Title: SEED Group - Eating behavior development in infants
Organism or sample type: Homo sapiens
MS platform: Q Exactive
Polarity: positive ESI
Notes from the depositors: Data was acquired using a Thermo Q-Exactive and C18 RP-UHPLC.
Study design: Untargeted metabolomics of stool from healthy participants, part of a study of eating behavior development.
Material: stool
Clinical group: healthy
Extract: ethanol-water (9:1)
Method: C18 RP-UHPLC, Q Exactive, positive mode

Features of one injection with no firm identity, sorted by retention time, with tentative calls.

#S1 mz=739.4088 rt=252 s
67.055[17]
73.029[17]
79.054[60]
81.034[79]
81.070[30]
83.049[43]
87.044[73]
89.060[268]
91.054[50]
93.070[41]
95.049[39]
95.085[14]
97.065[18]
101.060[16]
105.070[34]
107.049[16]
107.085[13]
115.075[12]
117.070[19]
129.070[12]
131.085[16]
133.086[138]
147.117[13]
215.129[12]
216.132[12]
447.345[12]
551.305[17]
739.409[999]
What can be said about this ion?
Ion C33H64NaO16+, likely [M+Na]+ of C33H64O16; structure open. Another ion of the same compound would help confirm this. Confidence 0.80.
Assigned peaks: m/z 67.055 C5H7+; m/z 73.029 C3H5O2+; m/z 79.054 C6H7+; m/z 81.034 C5H5O+; m/z 81.070 C6H9+; m/z 83.049 C5H7O+; m/z 87.044 C4H7O2+; m/z 89.060 C4H9O2+; m/z 91.054 C7H7+; m/z 93.070 C7H9+; m/z 95.049 C6H7O+; m/z 95.085 C7H11+; m/z 97.065 C6H9O+; m/z 101.060 C5H9O2+; m/z 105.070 C8H9+; m/z 107.049 C7H7O+; m/z 107.085 C8H11+; m/z 115.075 C6H11O2+; m/z 117.070 C9H9+; m/z 129.070 C10H9+; m/z 131.085 C10H11+; m/z 147.117 C11H15+; m/z 447.345 C26H48NaO4+; m/z 739.409 precursor

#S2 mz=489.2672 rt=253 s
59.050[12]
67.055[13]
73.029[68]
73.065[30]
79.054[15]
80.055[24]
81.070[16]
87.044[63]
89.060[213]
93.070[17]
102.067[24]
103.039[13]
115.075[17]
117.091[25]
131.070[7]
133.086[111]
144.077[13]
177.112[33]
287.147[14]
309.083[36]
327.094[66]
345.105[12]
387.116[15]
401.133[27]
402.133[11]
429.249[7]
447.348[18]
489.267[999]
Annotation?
Best ion formula, uncertain: C22H42NaO10+. Another ion of the same compound would help confirm this. Confidence 0.55.
Assigned peaks: m/z 59.050 C3H7O+; m/z 67.055 C5H7+; m/z 73.029 C3H5O2+; m/z 73.065 C4H9O+; m/z 79.054 C6H7+; m/z 81.070 C6H9+; m/z 87.044 C4H7O2+; m/z 89.060 C4H9O2+; m/z 93.070 C7H9+; m/z 103.039 C4H7O3+; m/z 115.075 C6H11O2+; m/z 117.091 C6H13O2+; m/z 177.112 C8H17O4+; m/z 287.147 C12H24NaO6+; m/z 489.267 precursor

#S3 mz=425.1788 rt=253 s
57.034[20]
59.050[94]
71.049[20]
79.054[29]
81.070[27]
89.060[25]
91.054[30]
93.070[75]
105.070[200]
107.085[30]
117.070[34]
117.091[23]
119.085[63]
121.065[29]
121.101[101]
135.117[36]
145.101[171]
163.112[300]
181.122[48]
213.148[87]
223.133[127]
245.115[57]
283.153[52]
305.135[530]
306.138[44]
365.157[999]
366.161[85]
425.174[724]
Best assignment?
Losses from the precursor: C2H4O2 to 365.157. Small ions: 163.112 C11H15O+, 145.101 C11H13+, 121.101 C9H13+, 119.085 C9H11+, 105.070 C8H9+, 93.070 C7H9+, 59.050 C3H7O+. Candidate ion formulas, none certain: C20H24F3N4O3+ 0.08. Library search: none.

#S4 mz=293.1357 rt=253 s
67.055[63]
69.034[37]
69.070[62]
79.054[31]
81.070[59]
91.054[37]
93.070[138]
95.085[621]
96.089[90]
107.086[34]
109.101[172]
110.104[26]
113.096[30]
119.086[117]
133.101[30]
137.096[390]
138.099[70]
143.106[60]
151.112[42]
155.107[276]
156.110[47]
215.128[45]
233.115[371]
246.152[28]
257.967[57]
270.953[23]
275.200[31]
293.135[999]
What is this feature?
Best ion formula, uncertain: C14H22NaO5+. Confidence 0.55.
Assigned peaks: m/z 67.055 C5H7+; m/z 69.034 C4H5O+; m/z 69.070 C5H9+; m/z 79.054 C6H7+; m/z 81.070 C6H9+; m/z 91.054 C7H7+; m/z 93.070 C7H9+; m/z 95.085 C7H11+; m/z 107.086 C8H11+; m/z 109.101 C8H13+; m/z 113.096 C7H13O+; m/z 119.086 C9H11+; m/z 137.096 C9H13O+; m/z 143.106 C8H15O2+; m/z 151.112 C10H15O+; m/z 155.107 C9H15O2+; m/z 215.128 C11H19O4+ (C3H3NaO lost); m/z 233.115 C12H18NaO3+ (C2H4O2 lost); m/z 293.135 precursor

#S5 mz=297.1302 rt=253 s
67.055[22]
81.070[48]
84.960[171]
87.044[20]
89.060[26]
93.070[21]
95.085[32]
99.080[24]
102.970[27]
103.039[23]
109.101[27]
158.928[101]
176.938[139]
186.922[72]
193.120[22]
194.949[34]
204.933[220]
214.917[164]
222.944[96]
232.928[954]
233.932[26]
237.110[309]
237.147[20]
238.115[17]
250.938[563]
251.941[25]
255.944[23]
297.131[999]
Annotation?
Best ion formula, uncertain: C13H22NaO6+. Another ion of the same compound would help confirm this. Much of the strong signal is not assigned to this ion.

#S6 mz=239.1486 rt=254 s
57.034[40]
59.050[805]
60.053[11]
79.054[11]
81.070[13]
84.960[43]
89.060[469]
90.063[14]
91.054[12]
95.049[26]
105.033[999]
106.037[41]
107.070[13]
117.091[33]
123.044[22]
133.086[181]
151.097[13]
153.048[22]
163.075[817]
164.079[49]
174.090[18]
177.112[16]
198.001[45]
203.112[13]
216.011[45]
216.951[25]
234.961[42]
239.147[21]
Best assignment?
[M+H]+ of C10H22O6; best candidate, uncertain: pentaethylene glycol, OCCOCCOCCOCCOCCO. Confidence 0.52.
Ranked candidates for C10H22O6 [M+H]+: 0.52 pentaethylene glycol, OCCOCCOCCOCCOCCO; 0.48 not listed
Assigned peaks: m/z 59.050 C3H7O+; m/z 89.060 C4H9O2+; m/z 105.033 C7H5O+; m/z 239.147 precursor

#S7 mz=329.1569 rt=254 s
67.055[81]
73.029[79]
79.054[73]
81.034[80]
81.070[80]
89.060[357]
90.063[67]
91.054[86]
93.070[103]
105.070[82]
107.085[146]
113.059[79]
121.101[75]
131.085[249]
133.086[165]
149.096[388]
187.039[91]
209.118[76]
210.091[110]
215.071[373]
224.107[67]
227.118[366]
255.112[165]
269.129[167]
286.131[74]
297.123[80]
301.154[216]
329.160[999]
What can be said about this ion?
Best ion formula, uncertain: C16H25O7+. The call may need more than this one scan. Confidence 0.54.
Ranked candidates for C16H24O7 [M+H]+: 0.17 Rhododendrin, CC(CCc1ccc(O)cc1)OC1OC(CO)C(O)C(O)C1O; 0.05 CC(O)CCc1ccc(OC2OC(CO)C(O)C(O)C2O)cc1; 0.78 not listed
Assigned peaks: m/z 67.055 C5H7+; m/z 73.029 C3H5O2+; m/z 79.054 C6H7+; m/z 81.034 C5H5O+; m/z 81.070 C6H9+; m/z 89.060 C4H9O2+; m/z 91.054 C7H7+; m/z 93.070 C7H9+; m/z 105.070 C8H9+; m/z 107.085 C8H11+; m/z 113.059 C6H9O2+; m/z 121.101 C9H13+; m/z 131.085 C10H11+; m/z 149.096 C10H13O+; m/z 209.118 C12H17O3+; m/z 215.071 C13H11O3+; m/z 329.160 precursor

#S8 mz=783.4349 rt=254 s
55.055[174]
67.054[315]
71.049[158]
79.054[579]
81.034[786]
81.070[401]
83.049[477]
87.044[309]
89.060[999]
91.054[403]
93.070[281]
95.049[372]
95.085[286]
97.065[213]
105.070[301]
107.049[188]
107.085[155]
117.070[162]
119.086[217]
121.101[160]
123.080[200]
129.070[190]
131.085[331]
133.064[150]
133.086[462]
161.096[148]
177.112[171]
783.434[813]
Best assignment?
Ion C35H68NaO17+, likely [M+Na]+ of C35H68O17; structure open. Another ion of the same compound would help confirm this. Confidence 0.89.
Assigned peaks: m/z 55.055 C4H7+; m/z 67.054 C5H7+; m/z 71.049 C4H7O+; m/z 79.054 C6H7+; m/z 81.034 C5H5O+; m/z 81.070 C6H9+; m/z 83.049 C5H7O+; m/z 87.044 C4H7O2+; m/z 89.060 C4H9O2+; m/z 91.054 C7H7+; m/z 93.070 C7H9+; m/z 95.049 C6H7O+; m/z 95.085 C7H11+; m/z 97.065 C6H9O+; m/z 105.070 C8H9+; m/z 107.049 C7H7O+; m/z 107.085 C8H11+; m/z 117.070 C9H9+; m/z 119.086 C9H11+; m/z 121.101 C9H13+; m/z 123.080 C8H11O+; m/z 129.070 C10H9+; m/z 131.085 C10H11+; m/z 133.064 C9H9O+; m/z 161.096 C11H13O+; m/z 177.112 C8H17O4+; m/z 783.434 precursor

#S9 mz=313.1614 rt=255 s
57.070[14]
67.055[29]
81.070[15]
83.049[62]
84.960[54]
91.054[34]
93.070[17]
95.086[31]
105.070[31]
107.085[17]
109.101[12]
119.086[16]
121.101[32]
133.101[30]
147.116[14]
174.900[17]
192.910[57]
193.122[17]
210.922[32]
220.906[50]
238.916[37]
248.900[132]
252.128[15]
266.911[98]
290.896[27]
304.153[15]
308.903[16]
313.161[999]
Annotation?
Best ion formula, uncertain: C14H26NaO6+. The call may need more than this one scan.

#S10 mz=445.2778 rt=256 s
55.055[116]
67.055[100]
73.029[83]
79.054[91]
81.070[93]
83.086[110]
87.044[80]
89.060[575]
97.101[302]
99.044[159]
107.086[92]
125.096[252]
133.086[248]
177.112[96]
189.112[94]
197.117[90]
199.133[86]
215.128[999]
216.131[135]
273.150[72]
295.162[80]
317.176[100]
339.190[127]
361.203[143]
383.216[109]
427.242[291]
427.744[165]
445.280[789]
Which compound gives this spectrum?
Small ions: 125.096 C8H13O+, 107.086 C8H11+, 99.044 C5H7O2+, 97.101 C7H13+, 89.060 C4H9O2+, 87.044 C4H7O2+, 83.086 C6H11+, 81.070 C6H9+, 79.054 C6H7+, 73.029 C3H5O2+, 67.055 C5H7+, 55.055 C4H7+. Often a marker: 89.060 (polyethylene glycol unit); isomers are possible. Formula: undetermined. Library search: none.

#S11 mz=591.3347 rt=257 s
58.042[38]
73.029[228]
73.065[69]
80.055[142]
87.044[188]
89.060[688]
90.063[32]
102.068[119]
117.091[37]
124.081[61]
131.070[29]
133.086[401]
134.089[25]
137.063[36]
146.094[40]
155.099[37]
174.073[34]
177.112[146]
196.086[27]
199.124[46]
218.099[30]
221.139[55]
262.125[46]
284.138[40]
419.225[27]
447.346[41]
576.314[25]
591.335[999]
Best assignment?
Best ion formula, uncertain: C27H52NaO12+. Another ion of the same compound would help confirm this. Confidence 0.61.
Assigned peaks: m/z 73.029 C3H5O2+; m/z 73.065 C4H9O+; m/z 87.044 C4H7O2+; m/z 89.060 C4H9O2+; m/z 117.091 C6H13O2+; m/z 131.070 C6H11O3+; m/z 177.112 C8H17O4+; m/z 221.139 C10H21O5+; m/z 591.335 precursor

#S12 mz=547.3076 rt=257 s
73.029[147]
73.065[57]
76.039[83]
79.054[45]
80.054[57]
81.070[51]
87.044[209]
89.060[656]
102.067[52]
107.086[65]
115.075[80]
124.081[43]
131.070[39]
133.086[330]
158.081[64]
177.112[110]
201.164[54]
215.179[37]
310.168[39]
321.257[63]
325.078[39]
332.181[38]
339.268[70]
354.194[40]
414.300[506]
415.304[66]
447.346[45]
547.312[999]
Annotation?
Small ions: 131.070 C6H11O3+, 115.075 C6H11O2+, 107.086 C8H11+, 89.060 C4H9O2+, 87.044 C4H7O2+, 81.070 C6H9+, 79.054 C6H7+, 76.039 C2H6NO2+, 73.065 C4H9O+, 73.029 C3H5O2+. Often a marker: 89.060 (polyethylene glycol unit); isomers are possible. Formula: undetermined. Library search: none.

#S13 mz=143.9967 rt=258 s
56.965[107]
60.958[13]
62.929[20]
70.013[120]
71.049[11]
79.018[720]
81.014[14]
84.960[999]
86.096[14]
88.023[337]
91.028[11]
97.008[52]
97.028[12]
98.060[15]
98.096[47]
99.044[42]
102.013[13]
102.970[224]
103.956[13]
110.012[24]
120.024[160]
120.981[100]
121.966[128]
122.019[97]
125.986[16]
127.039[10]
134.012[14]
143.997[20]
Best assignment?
Reads as inorganic or metal-containing ion. A better scan would help confirm this. Confidence 0.78.

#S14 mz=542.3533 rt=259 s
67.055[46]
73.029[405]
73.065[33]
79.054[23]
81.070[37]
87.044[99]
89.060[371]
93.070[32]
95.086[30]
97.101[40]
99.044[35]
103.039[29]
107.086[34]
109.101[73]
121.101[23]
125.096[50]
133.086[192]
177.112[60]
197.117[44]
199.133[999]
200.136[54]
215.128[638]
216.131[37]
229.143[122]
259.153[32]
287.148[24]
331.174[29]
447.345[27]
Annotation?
Best ion formula, uncertain: C25H52NO11+. Confidence 0.83.
Assigned peaks: m/z 67.055 C5H7+; m/z 73.029 C3H5O2+; m/z 87.044 C4H7O2+; m/z 89.060 C4H9O2+; m/z 97.101 C7H13+; m/z 109.101 C8H13+; m/z 125.096 C8H13O+; m/z 177.112 C8H17O4+; m/z 197.117 C11H17O3+; m/z 199.133 C11H19O3+; m/z 215.128 C11H19O4+; m/z 229.143 C12H21O4+

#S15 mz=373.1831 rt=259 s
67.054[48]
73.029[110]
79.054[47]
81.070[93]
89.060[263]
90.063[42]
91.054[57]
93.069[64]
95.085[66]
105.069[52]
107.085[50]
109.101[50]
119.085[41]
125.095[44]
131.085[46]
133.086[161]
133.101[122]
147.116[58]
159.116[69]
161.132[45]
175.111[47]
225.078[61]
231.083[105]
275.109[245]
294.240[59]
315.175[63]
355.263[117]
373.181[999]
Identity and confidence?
Small ions: 161.132 C12H17+, 147.116 C11H15+, 131.085 C10H11+, 119.085 C9H11+, 109.101 C8H13+, 107.085 C8H11+, 105.069 C8H9+, 95.085 C7H11+, 93.069 C7H9+, 91.054 C7H7+, 89.060 C4H9O2+, 81.070 C6H9+, 79.054 C6H7+, 73.029 C3H5O2+, 67.054 C5H7+. Often a marker: 91.054 (benzyl or tropylium), 89.060 (polyethylene glycol unit); isomers are possible. Candidate ion formulas, none certain: C16H30NaO8+ 0.16. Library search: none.

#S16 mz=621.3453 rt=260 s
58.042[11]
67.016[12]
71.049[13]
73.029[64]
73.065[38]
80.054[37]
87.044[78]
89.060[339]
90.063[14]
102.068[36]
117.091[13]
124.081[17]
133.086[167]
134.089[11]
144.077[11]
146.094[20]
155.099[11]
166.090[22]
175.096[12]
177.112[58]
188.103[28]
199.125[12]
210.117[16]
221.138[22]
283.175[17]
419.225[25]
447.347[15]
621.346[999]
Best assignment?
Best ion formula, uncertain: C28H54NaO13+. Another ion of the same compound would help confirm this. Confidence 0.77.
Assigned peaks: m/z 73.029 C3H5O2+; m/z 73.065 C4H9O+; m/z 87.044 C4H7O2+; m/z 89.060 C4H9O2+; m/z 177.112 C8H17O4+; m/z 221.138 C10H21O5+; m/z 283.175 C12H27O7+; m/z 419.225 C18H36NaO9+; m/z 621.346 precursor

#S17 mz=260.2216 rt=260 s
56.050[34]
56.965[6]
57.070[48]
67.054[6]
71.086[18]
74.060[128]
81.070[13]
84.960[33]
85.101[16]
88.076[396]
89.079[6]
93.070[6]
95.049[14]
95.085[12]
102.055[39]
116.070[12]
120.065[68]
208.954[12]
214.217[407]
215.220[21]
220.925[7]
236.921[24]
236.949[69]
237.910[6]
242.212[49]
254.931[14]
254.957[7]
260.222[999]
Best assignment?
Ion C14H30NO3+, likely [M+H]+ of C14H29NO3; structure open. Class: Carboxylic acids and derivatives. Confidence 0.99.
Ranked candidates for C14H29NO3 [M+H]+: 0.07 CCCCCCCCCCN(CCO)CC(=O)O (in silico); 0.04 CCCCCCCCCCNC(C(=O)O)C(C)O; 0.89 not listed
Assigned peaks: m/z 56.050 C3H6N+; m/z 57.070 C4H9+; m/z 71.086 C5H11+; m/z 74.060 C3H8NO+; m/z 88.076 C4H10NO+; m/z 102.055 C4H8NO2+; m/z 120.065 C4H10NO3+; m/z 214.217 C13H28NO+ (CH2O2 lost); m/z 242.212 C14H28NO2+ (H2O lost); m/z 260.222 precursor

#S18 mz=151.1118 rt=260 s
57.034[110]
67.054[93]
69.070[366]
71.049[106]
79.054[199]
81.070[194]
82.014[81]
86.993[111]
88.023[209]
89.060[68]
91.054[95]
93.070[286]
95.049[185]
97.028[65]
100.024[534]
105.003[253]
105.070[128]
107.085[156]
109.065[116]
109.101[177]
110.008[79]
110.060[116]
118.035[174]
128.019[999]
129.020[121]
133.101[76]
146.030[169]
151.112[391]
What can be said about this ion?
Composition C10H15O+; not identified further. Much of the strong signal is not assigned to this ion.

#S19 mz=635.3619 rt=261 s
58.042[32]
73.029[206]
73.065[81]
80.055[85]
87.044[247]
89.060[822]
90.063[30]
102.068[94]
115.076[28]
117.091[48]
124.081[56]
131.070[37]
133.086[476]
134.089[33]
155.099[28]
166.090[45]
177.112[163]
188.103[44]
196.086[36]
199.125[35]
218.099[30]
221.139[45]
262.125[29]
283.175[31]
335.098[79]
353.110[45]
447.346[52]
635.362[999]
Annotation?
Small ions: 117.091 C6H13O2+, 89.060 C4H9O2+, 87.044 C4H7O2+, 73.065 C4H9O+, 73.029 C3H5O2+. Often a marker: 89.060 (polyethylene glycol unit); isomers are possible. Formula: undetermined. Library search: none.
